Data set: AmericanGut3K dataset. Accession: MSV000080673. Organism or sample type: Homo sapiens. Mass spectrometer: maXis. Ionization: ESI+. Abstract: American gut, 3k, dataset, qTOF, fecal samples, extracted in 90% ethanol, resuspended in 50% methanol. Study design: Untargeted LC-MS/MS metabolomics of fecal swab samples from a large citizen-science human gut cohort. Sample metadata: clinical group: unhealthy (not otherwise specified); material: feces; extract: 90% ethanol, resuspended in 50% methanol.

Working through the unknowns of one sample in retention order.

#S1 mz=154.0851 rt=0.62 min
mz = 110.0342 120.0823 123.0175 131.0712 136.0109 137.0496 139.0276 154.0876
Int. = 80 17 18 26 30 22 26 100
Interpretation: Best ion formula, uncertain: C8H12NO2+. Another ion of the same compound would help confirm this.

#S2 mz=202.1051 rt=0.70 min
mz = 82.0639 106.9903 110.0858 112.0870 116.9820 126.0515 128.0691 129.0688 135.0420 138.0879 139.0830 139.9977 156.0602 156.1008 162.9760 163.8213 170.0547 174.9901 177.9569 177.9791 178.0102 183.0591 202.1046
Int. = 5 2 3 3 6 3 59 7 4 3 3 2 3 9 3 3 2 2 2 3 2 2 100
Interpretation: Low-mass fragments fit 156.1008 C8H14NO2+, 82.0639 C5H8N+. No confident formula. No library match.

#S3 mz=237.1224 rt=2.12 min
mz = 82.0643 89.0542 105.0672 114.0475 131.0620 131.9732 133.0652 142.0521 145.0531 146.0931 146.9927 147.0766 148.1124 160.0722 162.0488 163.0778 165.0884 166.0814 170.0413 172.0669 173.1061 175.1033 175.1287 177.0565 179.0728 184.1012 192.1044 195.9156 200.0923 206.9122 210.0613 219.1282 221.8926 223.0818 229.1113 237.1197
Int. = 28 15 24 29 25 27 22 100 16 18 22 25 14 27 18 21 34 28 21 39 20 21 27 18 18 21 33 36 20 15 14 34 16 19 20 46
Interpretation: Best ion formula, uncertain: C12H17N2O3+. This scan alone may not settle the call. Much of the strong signal is not assigned to this ion.

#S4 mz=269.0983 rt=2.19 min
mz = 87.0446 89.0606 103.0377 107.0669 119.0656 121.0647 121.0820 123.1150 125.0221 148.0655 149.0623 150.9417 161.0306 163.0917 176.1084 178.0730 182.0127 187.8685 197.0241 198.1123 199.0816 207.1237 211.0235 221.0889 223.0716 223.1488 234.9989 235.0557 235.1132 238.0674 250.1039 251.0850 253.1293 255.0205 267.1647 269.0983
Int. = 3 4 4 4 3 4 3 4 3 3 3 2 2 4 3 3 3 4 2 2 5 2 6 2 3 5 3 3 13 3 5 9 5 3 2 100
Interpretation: Mass differences fit H2O to 251.0850. Low-mass fragments fit 123.1150 C9H15+, 103.0377 C4H7O3+. No confident formula. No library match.

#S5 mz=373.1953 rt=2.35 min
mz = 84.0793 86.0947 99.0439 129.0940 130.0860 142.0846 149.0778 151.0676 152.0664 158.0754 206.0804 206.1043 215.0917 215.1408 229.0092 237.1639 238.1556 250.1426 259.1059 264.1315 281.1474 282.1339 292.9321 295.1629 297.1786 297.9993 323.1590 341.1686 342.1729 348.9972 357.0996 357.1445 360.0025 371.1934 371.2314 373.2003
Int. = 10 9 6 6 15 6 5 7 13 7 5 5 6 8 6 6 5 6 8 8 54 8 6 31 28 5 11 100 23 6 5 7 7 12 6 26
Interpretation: Low-mass fragments fit 99.0439 C5H7O2+, 86.0947 C5H12N+, 84.0793 C5H10N+. No confident formula. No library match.

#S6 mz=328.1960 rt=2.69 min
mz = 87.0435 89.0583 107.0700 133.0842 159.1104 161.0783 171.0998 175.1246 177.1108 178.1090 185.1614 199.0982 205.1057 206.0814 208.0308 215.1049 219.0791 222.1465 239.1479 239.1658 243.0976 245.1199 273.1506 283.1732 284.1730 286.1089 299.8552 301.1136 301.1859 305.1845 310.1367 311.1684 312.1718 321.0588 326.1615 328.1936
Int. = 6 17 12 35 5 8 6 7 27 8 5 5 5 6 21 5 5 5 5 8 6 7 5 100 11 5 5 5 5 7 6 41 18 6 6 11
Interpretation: Main product ions: 311.1684 C13H27O8+, 283.1732 C12H27O7+. [M+NH4]+ of C13H26O8; best candidate, uncertain: O=COCCOCCOCCOCCOCCOCCO.
Structure candidates for C13H26O8 [M+NH4]+, most likely first: O=COCCOCCOCCOCCOCCOCCO (0.59); other (0.41)

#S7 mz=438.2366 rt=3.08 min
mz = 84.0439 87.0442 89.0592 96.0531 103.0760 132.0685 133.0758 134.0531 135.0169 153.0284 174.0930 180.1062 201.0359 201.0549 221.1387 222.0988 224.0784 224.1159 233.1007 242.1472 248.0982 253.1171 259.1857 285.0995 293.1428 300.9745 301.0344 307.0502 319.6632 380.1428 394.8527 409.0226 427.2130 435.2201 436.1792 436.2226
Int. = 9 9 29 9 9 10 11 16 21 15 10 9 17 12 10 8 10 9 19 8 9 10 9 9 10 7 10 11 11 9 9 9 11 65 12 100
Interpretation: Low-mass fragments fit 89.0592 C4H9O2+, 84.0439 C4H6NO+. No confident formula. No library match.

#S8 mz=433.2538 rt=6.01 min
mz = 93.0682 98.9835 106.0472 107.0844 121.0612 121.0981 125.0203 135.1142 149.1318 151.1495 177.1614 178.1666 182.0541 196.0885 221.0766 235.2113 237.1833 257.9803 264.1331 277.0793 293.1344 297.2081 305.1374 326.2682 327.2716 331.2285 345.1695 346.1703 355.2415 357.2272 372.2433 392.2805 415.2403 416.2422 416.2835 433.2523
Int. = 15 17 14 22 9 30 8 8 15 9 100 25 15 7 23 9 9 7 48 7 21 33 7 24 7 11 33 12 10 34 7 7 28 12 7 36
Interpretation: Mass differences fit H2O to 415.2403. Low-mass fragments fit 149.1318 C11H17+, 107.0844 C8H11+, 93.0682 C7H9+. No confident formula. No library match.

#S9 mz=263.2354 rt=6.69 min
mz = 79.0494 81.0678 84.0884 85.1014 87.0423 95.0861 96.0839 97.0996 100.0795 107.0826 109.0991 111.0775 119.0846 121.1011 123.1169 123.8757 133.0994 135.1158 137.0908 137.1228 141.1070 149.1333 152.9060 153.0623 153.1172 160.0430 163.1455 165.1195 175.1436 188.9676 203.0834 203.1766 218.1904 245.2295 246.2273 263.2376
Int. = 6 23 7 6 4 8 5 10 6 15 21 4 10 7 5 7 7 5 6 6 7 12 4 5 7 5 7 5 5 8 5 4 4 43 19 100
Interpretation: Low-mass fragments fit 135.1158 C10H15+, 133.0994 C10H13+, 119.0846 C9H11+, 97.0996 C7H13+. No confident formula. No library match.

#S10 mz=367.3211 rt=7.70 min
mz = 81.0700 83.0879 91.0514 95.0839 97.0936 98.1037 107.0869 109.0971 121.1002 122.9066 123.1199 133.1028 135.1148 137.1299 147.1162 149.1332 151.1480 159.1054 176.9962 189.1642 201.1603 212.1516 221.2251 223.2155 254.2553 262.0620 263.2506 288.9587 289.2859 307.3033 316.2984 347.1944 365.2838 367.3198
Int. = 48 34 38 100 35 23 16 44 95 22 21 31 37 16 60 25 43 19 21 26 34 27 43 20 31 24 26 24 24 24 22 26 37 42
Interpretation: Fragment formulas: 121.1002 C9H13+, 95.0839 C7H11+. Best ion formula, uncertain: C23H43O3+.
